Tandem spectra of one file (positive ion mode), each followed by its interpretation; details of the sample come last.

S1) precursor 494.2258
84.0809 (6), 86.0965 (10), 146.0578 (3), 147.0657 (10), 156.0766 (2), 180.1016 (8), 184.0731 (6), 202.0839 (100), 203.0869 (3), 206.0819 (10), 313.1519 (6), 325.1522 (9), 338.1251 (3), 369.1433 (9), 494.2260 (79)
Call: Best ion formula, uncertain: C25H33N3NaO6+. This ion alone may not settle the call. Observed at 3.7 min.
Annotated peaks: m/z 84.0809 C5H10N+; m/z 86.0965 C5H12N+; m/z 147.0657 C6H11O4+; m/z 180.1016 C10H14NO2+; m/z 184.0731 C10H11NNaO+; m/z 202.0839 C10H13NNaO2+; m/z 206.0819 C11H12NO3+; m/z 313.1519 C16H22N2NaO3+ (loss of C9H11NO3); m/z 325.1522 C17H22N2NaO3+ (loss of C8H11NO3); m/z 494.2260 precursor

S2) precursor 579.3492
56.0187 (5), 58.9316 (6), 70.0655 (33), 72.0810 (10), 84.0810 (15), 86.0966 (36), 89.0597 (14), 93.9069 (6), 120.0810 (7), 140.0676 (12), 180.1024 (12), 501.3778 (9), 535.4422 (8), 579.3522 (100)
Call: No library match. No confident formula. By mass alone: 120.0810 C8H10N+, 89.0597 C4H9O2+, 86.0966 C5H12N+, 84.0810 C5H10N+, 72.0810 C4H10N+, 70.0655 C4H8N+. Possible markers: 120.0810 (phenylalanine immonium), 89.0597 (polyethylene glycol unit), 86.0966 (leucine or isoleucine immonium). Observed at 3.7 min.

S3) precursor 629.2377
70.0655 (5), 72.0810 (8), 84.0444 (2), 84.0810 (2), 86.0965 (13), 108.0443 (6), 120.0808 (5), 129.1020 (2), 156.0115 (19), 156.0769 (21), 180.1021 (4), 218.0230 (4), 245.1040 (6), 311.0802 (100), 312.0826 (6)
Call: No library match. No confident formula. By mass alone: 156.0769 C6H10N3O2+, 108.0443 C6H6NO+, 86.0965 C5H12N+, 72.0810 C4H10N+, 70.0655 C4H8N+. Observed at 3.6 min.

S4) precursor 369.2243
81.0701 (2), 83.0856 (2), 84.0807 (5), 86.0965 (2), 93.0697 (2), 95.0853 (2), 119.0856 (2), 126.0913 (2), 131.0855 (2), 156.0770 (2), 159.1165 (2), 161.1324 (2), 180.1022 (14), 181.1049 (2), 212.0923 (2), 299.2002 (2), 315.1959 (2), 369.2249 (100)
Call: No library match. No confident formula. By mass alone: 161.1324 C12H17+, 159.1165 C12H15+, 131.0855 C10H11+, 126.0913 C7H12NO+, 119.0856 C9H11+, 95.0853 C7H11+, 93.0697 C7H9+, 86.0965 C5H12N+, 84.0807 C5H10N+, 83.0856 C6H11+, 81.0701 C6H9+. Possible markers: 86.0965 (leucine or isoleucine immonium), 84.0807 (lysine or pipecolate immonium). Observed at 3.6 min.

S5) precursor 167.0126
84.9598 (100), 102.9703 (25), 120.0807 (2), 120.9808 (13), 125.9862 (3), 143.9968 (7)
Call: Likely inorganic or metal-containing ion. Observed at 3.7 min.

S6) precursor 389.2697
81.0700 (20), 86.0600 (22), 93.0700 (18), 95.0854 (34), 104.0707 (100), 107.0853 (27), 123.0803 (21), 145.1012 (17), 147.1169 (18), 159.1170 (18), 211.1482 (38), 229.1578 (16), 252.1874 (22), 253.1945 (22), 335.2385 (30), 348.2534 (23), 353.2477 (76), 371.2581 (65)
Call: Best ion formula, uncertain: C24H37O4+. Likely class: Steroids and steroid derivatives. Observed at 3.6 min.
Annotated peaks: m/z 81.0700 C6H9+; m/z 93.0700 C7H9+; m/z 95.0854 C7H11+; m/z 107.0853 C8H11+; m/z 123.0803 C8H11O+; m/z 145.1012 C11H13+; m/z 147.1169 C11H15+; m/z 159.1170 C12H15+; m/z 211.1482 C16H19+ (loss of C8H18O4); m/z 229.1578 C16H21O+ (loss of C8H16O3); m/z 252.1874 C19H24+•; m/z 253.1945 C19H25+ (loss of C5H12O4); m/z 335.2385 C24H31O+ (loss of 3 H2O); m/z 353.2477 C24H33O2+ (loss of 2 H2O); m/z 371.2581 C24H35O3+ (loss of H2O)

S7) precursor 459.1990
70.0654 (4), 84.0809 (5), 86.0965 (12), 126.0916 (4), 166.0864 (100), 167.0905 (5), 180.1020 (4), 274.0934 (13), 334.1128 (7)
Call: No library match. No confident formula. By mass alone: 86.0965 C5H12N+, 84.0809 C5H10N+. Observed at 3.3 min.

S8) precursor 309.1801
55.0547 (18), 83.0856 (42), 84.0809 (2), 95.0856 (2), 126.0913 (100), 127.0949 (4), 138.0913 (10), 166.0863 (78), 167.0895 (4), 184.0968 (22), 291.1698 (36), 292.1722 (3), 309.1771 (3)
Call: Best ion formula, uncertain: C16H25N2O4+. The call may need more than this one scan. Observed at 3.2 min.
Annotated peaks: m/z 55.0547 C4H7+; m/z 83.0856 C6H11+; m/z 126.0913 C7H12NO+ (loss of C9H13NO3); m/z 138.0913 C8H12NO+ (loss of C8H13NO3); m/z 166.0863 C9H12NO2+ (loss of C7H13NO2); m/z 184.0968 C9H14NO3+ (loss of C7H11NO); m/z 291.1698 C16H23N2O3+ (loss of H2O)

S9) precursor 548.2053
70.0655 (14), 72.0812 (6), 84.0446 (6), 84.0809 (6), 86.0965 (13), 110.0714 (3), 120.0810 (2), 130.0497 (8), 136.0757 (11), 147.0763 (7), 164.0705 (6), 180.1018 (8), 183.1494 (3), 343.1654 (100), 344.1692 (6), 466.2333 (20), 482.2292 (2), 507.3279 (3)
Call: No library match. Ranked ion formulas (unconfirmed): C26H34N3O8S+ (score 0.10, explains 97%). By mass alone: 147.0763 C5H11N2O3+, 136.0757 C8H10NO+, 130.0497 C5H8NO3+, 86.0965 C5H12N+, 84.0809 C5H10N+, 84.0446 C4H6NO+, 72.0812 C4H10N+, 70.0655 C4H8N+. Observed at 3.3 min.

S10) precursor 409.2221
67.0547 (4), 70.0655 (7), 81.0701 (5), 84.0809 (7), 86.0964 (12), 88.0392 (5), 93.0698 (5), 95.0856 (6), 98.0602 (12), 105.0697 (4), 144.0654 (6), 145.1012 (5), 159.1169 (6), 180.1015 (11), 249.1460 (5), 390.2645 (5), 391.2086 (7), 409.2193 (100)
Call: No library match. Ranked ion formulas (unconfirmed): C23H29N4O3+ (score 0.08, explains 81%). By mass alone: 159.1169 C12H15+, 145.1012 C11H13+, 144.0654 C6H10NO3+, 105.0697 C8H9+, 98.0602 C5H8NO+, 95.0856 C7H11+, 93.0698 C7H9+, 88.0392 C3H6NO2+, 86.0964 C5H12N+, 84.0809 C5H10N+, 81.0701 C6H9+, 70.0655 C4H8N+, 67.0547 C5H7+. Possible markers: 86.0964 (leucine or isoleucine immonium), 84.0809 (lysine or pipecolate immonium), 70.0655 (proline immonium). Observed at 3.7 min.

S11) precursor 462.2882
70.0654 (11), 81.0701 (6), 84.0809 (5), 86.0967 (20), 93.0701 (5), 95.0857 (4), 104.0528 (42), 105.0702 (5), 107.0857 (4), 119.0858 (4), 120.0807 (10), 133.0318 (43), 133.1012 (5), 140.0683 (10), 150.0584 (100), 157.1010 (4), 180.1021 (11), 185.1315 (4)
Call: Best ion formula, uncertain: C23H44NO6S+. A better scan would help confirm this. Observed at 3.5 min.
Annotated peaks: m/z 70.0654 C4H8N+; m/z 81.0701 C6H9+; m/z 84.0809 C5H10N+; m/z 86.0967 C5H12N+; m/z 93.0701 C7H9+; m/z 95.0857 C7H11+; m/z 104.0528 C4H10NS+; m/z 105.0702 C8H9+; m/z 120.0807 C8H10N+; m/z 133.0318 C5H9O2S+; m/z 133.1012 C10H13+; m/z 150.0584 C5H12NO2S+; m/z 157.1010 C12H13+; m/z 180.1021 C10H14NO2+

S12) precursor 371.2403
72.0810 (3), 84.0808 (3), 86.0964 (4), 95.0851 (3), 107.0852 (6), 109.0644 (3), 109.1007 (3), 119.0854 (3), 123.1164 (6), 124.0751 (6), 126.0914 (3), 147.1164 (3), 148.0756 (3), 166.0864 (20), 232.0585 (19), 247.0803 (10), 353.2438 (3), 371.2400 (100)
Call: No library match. No confident formula. By mass alone: 147.1164 C11H15+, 126.0914 C7H12NO+, 123.1164 C9H15+, 119.0854 C9H11+, 109.1007 C8H13+, 107.0852 C8H11+, 95.0851 C7H11+, 86.0964 C5H12N+, 84.0808 C5H10N+, 72.0810 C4H10N+. Possible markers: 86.0964 (leucine or isoleucine immonium). Observed at 3.5 min.

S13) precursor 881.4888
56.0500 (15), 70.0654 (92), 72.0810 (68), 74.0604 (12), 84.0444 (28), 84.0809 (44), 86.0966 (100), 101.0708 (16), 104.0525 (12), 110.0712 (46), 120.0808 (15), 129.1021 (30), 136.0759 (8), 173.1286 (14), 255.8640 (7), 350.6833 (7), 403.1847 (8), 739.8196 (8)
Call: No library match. No confident formula. By mass alone: 173.1286 C8H17N2O2+, 136.0759 C8H10NO+, 120.0808 C8H10N+, 110.0712 C5H8N3+, 101.0708 C4H9N2O+, 86.0966 C5H12N+, 84.0809 C5H10N+, 84.0444 C4H6NO+, 74.0604 C3H8NO+, 72.0810 C4H10N+, 70.0654 C4H8N+, 56.0500 C3H6N+. Possible markers: 110.0712 (histidine immonium), 86.0966 (leucine or isoleucine immonium), 84.0809 (lysine or pipecolate immonium). Observed at 3.7 min.

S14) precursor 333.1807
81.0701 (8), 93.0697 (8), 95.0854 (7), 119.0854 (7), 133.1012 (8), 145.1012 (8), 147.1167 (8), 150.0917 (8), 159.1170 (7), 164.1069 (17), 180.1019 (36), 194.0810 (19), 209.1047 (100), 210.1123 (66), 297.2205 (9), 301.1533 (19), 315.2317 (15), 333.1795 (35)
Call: Best ion formula, uncertain: C18H25N2O4+. Observed at 3.4 min.
Annotated peaks: m/z 81.0701 C6H9+; m/z 93.0697 C7H9+; m/z 95.0854 C7H11+; m/z 119.0854 C9H11+; m/z 133.1012 C10H13+; m/z 145.1012 C11H13+ (loss of C7H12N2O4); m/z 147.1167 C11H15+ (loss of C7H10N2O4); m/z 150.0917 C9H12NO+ (loss of C9H13NO3); m/z 159.1170 C12H15+ (loss of C6H10N2O4); m/z 164.1069 C10H14NO+ (loss of C8H11NO3); m/z 180.1019 C10H14NO2+ (loss of C8H11NO2); m/z 194.0810 C10H12NO3+ (loss of C8H13NO); m/z 209.1047 C11H15NO3+•; m/z 210.1123 C11H16NO3+ (loss of C7H9NO); m/z 333.1795 precursor

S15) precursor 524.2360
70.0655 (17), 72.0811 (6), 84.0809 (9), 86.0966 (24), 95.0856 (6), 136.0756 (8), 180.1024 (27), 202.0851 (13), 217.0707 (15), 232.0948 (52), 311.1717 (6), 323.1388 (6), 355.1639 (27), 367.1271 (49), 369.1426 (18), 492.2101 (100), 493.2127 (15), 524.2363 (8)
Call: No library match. No confident formula. Neutral losses: CH4O to 492.2101. By mass alone: 136.0756 C8H10NO+, 95.0856 C7H11+, 86.0966 C5H12N+, 84.0809 C5H10N+, 72.0811 C4H10N+, 70.0655 C4H8N+. Possible markers: 86.0966 (leucine or isoleucine immonium), 70.0655 (proline immonium). Observed at 3.7 min.

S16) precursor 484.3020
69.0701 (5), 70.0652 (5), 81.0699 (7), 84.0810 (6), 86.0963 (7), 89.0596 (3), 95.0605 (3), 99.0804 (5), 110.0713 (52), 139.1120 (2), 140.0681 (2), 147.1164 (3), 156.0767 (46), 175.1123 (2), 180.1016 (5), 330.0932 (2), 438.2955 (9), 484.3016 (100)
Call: C24H42N3O7+; most likely C24H41N3O7 as [M+H]+. No structure assigned. Likely class: Carboxylic acids and derivatives. Observed at 3.6 min.
Annotated peaks: m/z 69.0701 C5H9+; m/z 70.0652 C4H8N+; m/z 81.0699 C6H9+; m/z 84.0810 C5H10N+; m/z 86.0963 C5H12N+; m/z 95.0605 C5H7N2+; m/z 99.0804 C6H11O+; m/z 110.0713 C5H8N3+; m/z 139.1120 C9H15O+; m/z 147.1164 C11H15+; m/z 156.0767 C6H10N3O2+; m/z 175.1123 C12H15O+; m/z 180.1016 C10H14NO2+; m/z 438.2955 C23H40N3O5+ (loss of CH2O2); m/z 484.3016 precursor
Chance of each structure for C24H41N3O7 [M+H]+: 11% CC(CCCCCCCCCC(=O)NC(Cc1cnc[nH]1)C(=O)O)OC1OC(C)C(O)CC1O (in silico); 89% other

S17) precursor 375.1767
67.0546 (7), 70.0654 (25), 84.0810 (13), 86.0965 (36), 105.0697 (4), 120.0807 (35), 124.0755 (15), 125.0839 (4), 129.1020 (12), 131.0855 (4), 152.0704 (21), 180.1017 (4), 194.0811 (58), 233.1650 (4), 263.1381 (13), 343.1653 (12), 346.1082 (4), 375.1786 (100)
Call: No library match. Ranked ion formulas (unconfirmed): C16H27N2O8+ (score 0.52, explains 92%); C17H31N2O3S2+ (score 0.09, explains 97%). If right, neutral C16H26N2O8, [M+H]+. Assuming C16H27N2O8+: peaks explained: 263.1381 C14H19N2O3+, 233.1650 C14H21N2O+, 194.0811 C10H12NO3+, 180.1017 C10H14NO2+, 152.0704 C8H10NO2+, 131.0855 C10H11+, 129.1020 C6H13N2O+, 124.0755 C7H10NO+, 120.0807 C8H10N+, 105.0697 C8H9+, 86.0965 C5H12N+, 84.0810 C5H10N+, 70.0654 C4H8N+, 67.0546 C5H7+. Observed at 3.3 min.

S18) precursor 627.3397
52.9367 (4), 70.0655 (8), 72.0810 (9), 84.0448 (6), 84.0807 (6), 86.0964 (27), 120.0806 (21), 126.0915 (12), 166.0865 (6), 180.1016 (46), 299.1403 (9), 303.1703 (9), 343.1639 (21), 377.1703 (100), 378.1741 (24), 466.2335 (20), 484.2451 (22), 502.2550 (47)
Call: C33H47N4O8+; most likely C33H46N4O8 as [M+H]+. No structure assigned. Likely class: Tetrapyrroles and derivatives. A better scan would help confirm this. Observed at 3.7 min.
Annotated peaks: m/z 70.0655 C4H8N+; m/z 72.0810 C4H10N+; m/z 84.0448 C4H6NO+; m/z 84.0807 C5H10N+; m/z 86.0964 C5H12N+; m/z 120.0806 C8H10N+; m/z 126.0915 C7H12NO+; m/z 166.0865 C9H12NO2+; m/z 180.1016 C10H14NO2+; m/z 299.1403 C17H19N2O3+; m/z 303.1703 C17H23N2O3+; m/z 343.1639 C19H23N2O4+; m/z 377.1703 C19H25N2O6+; m/z 466.2335 C26H32N3O5+ (loss of C7H15NO3); m/z 484.2451 C26H34N3O6+ (loss of C7H13NO2); m/z 502.2550 C26H36N3O7+ (loss of C7H11NO)

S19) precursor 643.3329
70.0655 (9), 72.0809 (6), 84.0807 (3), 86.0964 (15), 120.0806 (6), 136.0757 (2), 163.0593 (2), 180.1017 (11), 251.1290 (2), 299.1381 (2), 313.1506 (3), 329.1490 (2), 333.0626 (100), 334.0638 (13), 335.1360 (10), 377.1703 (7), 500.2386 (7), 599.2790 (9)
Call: Best ion formula, uncertain: C33H47N4O9+. A better scan would help confirm this. Observed at 3.7 min.
Annotated peaks: m/z 70.0655 C4H8N+; m/z 72.0809 C4H10N+; m/z 86.0964 C5H12N+; m/z 120.0806 C8H10N+; m/z 180.1017 C10H14NO2+; m/z 333.0626 C17H9N4O4+; m/z 335.1360 C15H19N4O5+; m/z 377.1703 C19H25N2O6+; m/z 500.2386 C26H34N3O7+ (loss of C7H13NO2)

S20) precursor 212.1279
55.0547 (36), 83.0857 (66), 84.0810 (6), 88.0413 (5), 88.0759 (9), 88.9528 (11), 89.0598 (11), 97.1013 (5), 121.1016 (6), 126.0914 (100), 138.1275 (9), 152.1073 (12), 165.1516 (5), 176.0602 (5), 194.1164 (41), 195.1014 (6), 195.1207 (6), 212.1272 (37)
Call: C11H18NO3+; most likely C11H17NO3 as [M+H]+. No structure assigned. Observed at 3.3 min.
Annotated peaks: m/z 55.0547 C4H7+ (loss of C7H11NO3); m/z 83.0857 C6H11+ (loss of C5H7NO3); m/z 84.0810 C5H10N+ (loss of C6H8O3); m/z 88.0759 C4H10NO+ (loss of C7H8O2); m/z 97.1013 C7H13+ (loss of C4H5NO3); m/z 121.1016 C9H13+ (loss of C2H5NO3); m/z 126.0914 C7H12NO+ (loss of C4H6O2); m/z 138.1275 C9H16N+ (loss of C2H2O3); m/z 152.1073 C9H14NO+ (loss of C2H4O2); m/z 195.1014 C11H15O3+ (loss of NH3); m/z 212.1272 precursor

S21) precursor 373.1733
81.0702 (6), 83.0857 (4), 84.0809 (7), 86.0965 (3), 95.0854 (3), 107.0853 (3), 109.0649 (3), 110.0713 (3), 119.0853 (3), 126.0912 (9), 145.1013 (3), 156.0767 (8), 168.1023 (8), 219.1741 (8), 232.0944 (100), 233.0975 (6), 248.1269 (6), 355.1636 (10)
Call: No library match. Ranked ion formulas (unconfirmed): C16H21N8O3+ (score 0.39, explains 95%); C18H26N2NaO5+ (score 0.13, explains 87%). Neutral losses: H2O to 355.1636. By mass alone: 156.0767 C6H10N3O2+, 84.0809 C5H10N+, 81.0702 C6H9+. Observed at 3.5 min.

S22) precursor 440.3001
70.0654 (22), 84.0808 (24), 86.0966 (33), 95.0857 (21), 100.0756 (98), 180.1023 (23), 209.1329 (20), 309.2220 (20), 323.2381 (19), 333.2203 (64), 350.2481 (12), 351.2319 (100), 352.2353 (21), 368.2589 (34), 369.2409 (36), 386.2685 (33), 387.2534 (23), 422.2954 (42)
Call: Best ion formula, uncertain: C24H42NO6+. Observed at 3.3 min.
Annotated peaks: m/z 95.0857 C7H11+; m/z 180.1023 C10H14NO2+; m/z 209.1329 C16H17+; m/z 309.2220 C22H29O+ (loss of C2H13NO5); m/z 323.2381 C23H31O+ (loss of CH11NO5); m/z 350.2481 C24H32NO+ (loss of H10O5); m/z 351.2319 C24H31O2+ (loss of H11NO4); m/z 368.2589 C24H34NO2+ (loss of H8O4); m/z 369.2409 C24H33O3+ (loss of H9NO3); m/z 386.2685 C24H36NO3+ (loss of 3 H2O); m/z 387.2534 C24H35O4+ (loss of 2 H2O + NH3)

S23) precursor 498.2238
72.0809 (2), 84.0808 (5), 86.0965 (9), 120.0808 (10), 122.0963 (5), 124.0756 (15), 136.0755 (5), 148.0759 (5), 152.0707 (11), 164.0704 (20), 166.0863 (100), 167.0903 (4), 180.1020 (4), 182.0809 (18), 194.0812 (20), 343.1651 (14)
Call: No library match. Ranked ion formulas (unconfirmed): C26H32N3O7+ (score 0.40, explains 100%). By mass alone: 152.0707 C8H10NO2+, 124.0756 C7H10NO+, 120.0808 C8H10N+, 86.0965 C5H12N+, 84.0808 C5H10N+. Observed at 3.5 min.

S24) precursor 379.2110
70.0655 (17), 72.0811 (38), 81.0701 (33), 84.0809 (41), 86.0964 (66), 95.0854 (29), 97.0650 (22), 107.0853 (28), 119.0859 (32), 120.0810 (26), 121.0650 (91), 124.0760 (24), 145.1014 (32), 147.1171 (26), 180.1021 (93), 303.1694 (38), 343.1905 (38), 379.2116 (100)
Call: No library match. No confident formula. Neutral losses: 2 H2O to 343.1905. By mass alone: 147.1171 C11H15+, 145.1014 C11H13+, 124.0760 C7H10NO+, 121.0650 C8H9O+, 120.0810 C8H10N+, 119.0859 C9H11+, 107.0853 C8H11+, 97.0650 C6H9O+, 95.0854 C7H11+, 86.0964 C5H12N+, 84.0809 C5H10N+, 81.0701 C6H9+, 72.0811 C4H10N+, 70.0655 C4H8N+. Possible markers: 120.0810 (phenylalanine immonium), 86.0964 (leucine or isoleucine immonium), 84.0809 (lysine or pipecolate immonium). Observed at 3.3 min.

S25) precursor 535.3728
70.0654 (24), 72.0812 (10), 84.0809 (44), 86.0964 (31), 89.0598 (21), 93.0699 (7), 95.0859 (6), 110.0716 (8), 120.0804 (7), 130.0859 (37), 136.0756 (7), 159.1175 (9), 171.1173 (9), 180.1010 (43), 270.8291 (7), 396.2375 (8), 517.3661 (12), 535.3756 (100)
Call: Best ion formula, uncertain: C30H51N2O6+. Observed at 3.6 min.
Annotated peaks: m/z 70.0654 C4H8N+; m/z 72.0812 C4H10N+; m/z 84.0809 C5H10N+; m/z 86.0964 C5H12N+; m/z 93.0699 C7H9+; m/z 95.0859 C7H11+; m/z 120.0804 C8H10N+; m/z 130.0859 C6H12NO2+; m/z 136.0756 C8H10NO+; m/z 159.1175 C12H15+; m/z 171.1173 C13H15+; m/z 396.2375 C21H34NO6+ (loss of C9H17N); m/z 517.3661 C30H49N2O5+ (loss of H2O); m/z 535.3756 precursor
